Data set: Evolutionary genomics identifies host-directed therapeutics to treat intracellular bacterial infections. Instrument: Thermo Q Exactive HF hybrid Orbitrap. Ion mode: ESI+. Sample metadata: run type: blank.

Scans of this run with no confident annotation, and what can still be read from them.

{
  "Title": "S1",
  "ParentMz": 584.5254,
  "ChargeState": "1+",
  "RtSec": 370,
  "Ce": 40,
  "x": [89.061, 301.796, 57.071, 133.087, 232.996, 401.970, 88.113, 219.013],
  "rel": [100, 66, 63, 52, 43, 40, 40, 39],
  "label": ["", "", "C4H9+", "", "", "", "C5H14N+", ""]
}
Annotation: Best ion formula, uncertain: C35H70NO5+. (p = 0.75)

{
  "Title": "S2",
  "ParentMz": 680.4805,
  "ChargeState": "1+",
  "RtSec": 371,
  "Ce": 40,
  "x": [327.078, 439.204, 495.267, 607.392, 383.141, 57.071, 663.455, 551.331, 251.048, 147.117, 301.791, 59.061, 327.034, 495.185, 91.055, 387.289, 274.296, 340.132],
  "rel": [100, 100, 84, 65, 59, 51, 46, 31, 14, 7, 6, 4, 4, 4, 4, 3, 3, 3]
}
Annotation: Best ion formula, uncertain: C42H67NO4P+.

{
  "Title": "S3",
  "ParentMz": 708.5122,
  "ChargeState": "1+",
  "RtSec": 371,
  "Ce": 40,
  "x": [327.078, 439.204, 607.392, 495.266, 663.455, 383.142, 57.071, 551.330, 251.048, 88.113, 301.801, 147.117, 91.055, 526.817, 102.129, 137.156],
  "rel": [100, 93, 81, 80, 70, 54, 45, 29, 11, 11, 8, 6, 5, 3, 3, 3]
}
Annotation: By mass alone: 91.055 C7H7+, 88.113 C5H14N+.

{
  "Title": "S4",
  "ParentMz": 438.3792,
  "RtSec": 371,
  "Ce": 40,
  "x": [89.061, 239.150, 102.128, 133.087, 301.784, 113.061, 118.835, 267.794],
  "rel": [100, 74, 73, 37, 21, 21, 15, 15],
  "label": ["", "C10H23O6+ (C13H29N lost)", "", "", "", "C6H9O2+", "", ""]
}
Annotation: Best ion formula, uncertain: C23H52NO6+. (p = 0.75)

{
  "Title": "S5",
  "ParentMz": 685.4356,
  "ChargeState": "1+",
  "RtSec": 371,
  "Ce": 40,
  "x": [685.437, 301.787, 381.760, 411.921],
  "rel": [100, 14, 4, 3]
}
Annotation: Composition C42H63NaO4P+; not identified further. This ion alone may not settle the call.

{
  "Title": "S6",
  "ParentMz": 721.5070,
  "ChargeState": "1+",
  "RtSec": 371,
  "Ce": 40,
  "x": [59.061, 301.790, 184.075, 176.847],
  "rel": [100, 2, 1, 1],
  "label": ["C2H7N2+", "", "", ""]
}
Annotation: Best ion formula, uncertain: C44H70N2O4P+. This ion alone may not settle the call. (p = 0.71)

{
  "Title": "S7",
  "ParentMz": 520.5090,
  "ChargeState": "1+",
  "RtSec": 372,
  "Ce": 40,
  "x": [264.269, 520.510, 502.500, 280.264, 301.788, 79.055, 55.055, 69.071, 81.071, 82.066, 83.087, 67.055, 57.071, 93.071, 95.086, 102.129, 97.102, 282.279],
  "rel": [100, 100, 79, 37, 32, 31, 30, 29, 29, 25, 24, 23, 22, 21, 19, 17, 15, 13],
  "label": ["", "C34H66NO2+ (precursor)", "", "", "", "C6H7+", "C4H7+", "C5H9+", "C6H9+", "C5H8N+", "C6H11+", "C5H7+", "C4H9+", "C7H9+", "C7H11+", "C6H16N+", "C7H13+", ""]
}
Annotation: Composition C34H66NO2+; not identified further. (p = 0.99)

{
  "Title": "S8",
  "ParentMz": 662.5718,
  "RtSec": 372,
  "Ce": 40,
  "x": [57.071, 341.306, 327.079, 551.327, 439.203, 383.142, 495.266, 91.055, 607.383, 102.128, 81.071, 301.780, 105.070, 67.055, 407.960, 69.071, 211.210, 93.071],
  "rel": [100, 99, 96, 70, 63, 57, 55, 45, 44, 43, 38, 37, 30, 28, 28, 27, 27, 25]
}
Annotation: Composition C41H76NO5+; not identified further.

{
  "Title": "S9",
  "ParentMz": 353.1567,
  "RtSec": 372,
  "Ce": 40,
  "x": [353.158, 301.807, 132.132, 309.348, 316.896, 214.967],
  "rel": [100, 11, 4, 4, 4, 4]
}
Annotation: Best ion formula, uncertain: C16H26NaO7+. This ion alone may not settle the call.

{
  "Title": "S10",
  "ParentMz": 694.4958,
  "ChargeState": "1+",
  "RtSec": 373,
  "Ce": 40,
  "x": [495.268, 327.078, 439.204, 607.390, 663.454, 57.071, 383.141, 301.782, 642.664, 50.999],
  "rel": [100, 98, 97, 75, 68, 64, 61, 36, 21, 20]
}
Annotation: Best ion formula, uncertain: C43H69NO4P+. This scan alone may not settle the call.

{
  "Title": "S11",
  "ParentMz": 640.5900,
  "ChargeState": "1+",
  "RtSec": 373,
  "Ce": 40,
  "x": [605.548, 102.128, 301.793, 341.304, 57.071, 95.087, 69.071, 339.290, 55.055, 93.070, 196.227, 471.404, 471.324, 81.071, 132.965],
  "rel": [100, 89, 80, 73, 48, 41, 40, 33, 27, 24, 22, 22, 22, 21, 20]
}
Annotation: Composition C39H78NO5+; not identified further.

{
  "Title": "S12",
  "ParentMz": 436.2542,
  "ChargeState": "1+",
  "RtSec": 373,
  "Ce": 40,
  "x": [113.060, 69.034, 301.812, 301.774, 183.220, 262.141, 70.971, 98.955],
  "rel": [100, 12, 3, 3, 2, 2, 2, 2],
  "label": ["C6H9O2+", "C4H5O+", "", "", "", "", "", ""]
}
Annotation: [M+NH4]+ of C20H34O9; best candidate, uncertain: C=C(C)C(=O)OCCOCCOCCOCCOCCOCCOC(=O)C(=C)C. Likely class: Carboxylic acids and derivatives. (p = 0.68).
Structure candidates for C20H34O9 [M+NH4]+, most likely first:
  68% C=C(C)C(=O)OCCOCCOCCOCCOCCOCCOC(=O)C(=C)C
  32% none of these

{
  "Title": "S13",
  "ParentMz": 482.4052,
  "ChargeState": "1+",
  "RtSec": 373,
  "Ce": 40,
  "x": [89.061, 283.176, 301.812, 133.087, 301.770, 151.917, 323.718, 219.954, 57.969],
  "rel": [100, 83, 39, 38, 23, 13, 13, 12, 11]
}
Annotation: C25H56NO7+; most likely C25H52O7 as [M+NH4]+. No structure assigned.

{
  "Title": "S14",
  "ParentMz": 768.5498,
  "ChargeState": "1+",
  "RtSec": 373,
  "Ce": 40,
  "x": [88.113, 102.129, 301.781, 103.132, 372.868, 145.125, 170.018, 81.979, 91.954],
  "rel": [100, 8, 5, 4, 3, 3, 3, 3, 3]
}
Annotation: By mass alone: 102.129 C6H16N+, 88.113 C5H14N+.

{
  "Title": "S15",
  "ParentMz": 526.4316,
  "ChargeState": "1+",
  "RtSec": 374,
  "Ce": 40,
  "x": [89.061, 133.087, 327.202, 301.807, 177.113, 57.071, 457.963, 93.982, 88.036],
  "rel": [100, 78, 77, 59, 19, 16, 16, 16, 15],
  "label": ["", "", "", "", "", "C4H9+", "", "", ""]
}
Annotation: C27H60NO8+; most likely C27H56O8 as [M+NH4]+. No structure assigned. This scan alone may not settle the call. (p = 0.83).
Structure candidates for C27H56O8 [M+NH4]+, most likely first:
  21% CCCCCCCCCCCCCOCCOCCOCCOCCOCCOCCOCCO
  5% CCCCCCCCCCCC(C)OCCOCCOCCOCCOCCOCCOCCO (in silico)
  74% none of these

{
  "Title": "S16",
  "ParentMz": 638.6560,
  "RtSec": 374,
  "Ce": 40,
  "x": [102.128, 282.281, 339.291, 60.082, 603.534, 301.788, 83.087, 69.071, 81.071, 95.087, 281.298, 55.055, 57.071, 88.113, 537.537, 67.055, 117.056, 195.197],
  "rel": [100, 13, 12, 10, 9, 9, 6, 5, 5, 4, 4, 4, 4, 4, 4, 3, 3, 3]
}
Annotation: Formula candidates: C40H84N3O2+, score 0.37. By mass alone: 102.128 C6H16N+, 69.071 C5H9+.

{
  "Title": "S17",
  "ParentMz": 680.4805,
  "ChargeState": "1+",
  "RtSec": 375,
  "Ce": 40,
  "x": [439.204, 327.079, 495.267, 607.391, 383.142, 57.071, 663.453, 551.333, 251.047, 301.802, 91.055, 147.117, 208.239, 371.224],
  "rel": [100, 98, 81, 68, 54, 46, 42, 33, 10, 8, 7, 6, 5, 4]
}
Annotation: Best ion formula, uncertain: C42H67NO4P+.

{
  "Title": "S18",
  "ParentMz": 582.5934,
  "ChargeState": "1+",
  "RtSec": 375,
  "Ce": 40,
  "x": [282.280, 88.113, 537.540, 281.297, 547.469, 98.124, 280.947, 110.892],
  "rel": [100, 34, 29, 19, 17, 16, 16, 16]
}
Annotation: Neutral losses: C2H7N to 537.540. By mass alone: 88.113 C5H14N+.

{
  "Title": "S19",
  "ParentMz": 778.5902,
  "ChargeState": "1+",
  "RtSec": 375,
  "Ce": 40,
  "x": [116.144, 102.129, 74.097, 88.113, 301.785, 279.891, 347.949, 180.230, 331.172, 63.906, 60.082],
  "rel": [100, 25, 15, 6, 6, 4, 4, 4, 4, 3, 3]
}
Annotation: By mass alone: 116.144 C7H18N+, 102.129 C6H16N+, 88.113 C5H14N+, 74.097 C4H12N+.

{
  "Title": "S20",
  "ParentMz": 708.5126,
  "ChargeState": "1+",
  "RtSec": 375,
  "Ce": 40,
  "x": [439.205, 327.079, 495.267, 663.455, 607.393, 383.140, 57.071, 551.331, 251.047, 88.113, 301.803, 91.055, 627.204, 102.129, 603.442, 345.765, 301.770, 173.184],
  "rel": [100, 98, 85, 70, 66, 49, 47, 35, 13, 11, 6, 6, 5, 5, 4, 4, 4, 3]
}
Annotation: By mass alone: 91.055 C7H7+, 88.113 C5H14N+.

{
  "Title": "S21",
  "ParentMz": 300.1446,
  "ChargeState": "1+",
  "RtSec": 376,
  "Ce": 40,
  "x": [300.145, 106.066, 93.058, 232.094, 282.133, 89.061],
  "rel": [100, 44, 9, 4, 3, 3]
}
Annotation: Formula candidates: C14H22NO6+, score 0.87. The first would be C14H21NO6 as [M+H]+. If C14H22NO6+: peaks explained: 106.066 C7H8N+, 89.061 C4H9O2+.

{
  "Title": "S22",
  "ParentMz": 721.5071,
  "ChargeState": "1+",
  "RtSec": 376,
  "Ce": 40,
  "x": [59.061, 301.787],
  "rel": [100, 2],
  "label": ["C2H7N2+", ""]
}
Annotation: Best ion formula, uncertain: C44H70N2O4P+. This ion alone may not settle the call. (p = 0.77)

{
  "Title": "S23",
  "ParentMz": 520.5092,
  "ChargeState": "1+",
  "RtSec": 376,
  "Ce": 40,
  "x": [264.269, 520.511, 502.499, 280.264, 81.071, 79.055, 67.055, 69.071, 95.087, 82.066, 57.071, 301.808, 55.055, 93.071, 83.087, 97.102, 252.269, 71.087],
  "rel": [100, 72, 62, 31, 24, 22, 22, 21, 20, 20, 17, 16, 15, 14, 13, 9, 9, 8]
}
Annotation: Composition C34H66NO2+; not identified further.

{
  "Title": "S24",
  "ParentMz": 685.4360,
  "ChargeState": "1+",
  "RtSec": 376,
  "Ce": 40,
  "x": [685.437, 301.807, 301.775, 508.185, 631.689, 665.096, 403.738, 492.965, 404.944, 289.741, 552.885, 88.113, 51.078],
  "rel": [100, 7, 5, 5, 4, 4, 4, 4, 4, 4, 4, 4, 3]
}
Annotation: Composition C42H63NaO4P+; not identified further. This ion alone may not settle the call.

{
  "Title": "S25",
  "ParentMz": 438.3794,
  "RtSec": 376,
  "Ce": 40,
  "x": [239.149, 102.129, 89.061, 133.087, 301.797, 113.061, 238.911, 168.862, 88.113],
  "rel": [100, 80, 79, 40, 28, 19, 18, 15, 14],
  "label": ["", "", "", "", "", "C6H9O2+", "", "", ""]
}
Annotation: Best ion formula, uncertain: C23H52NO6+. Likely class: Organooxygen compounds. (p = 0.75)
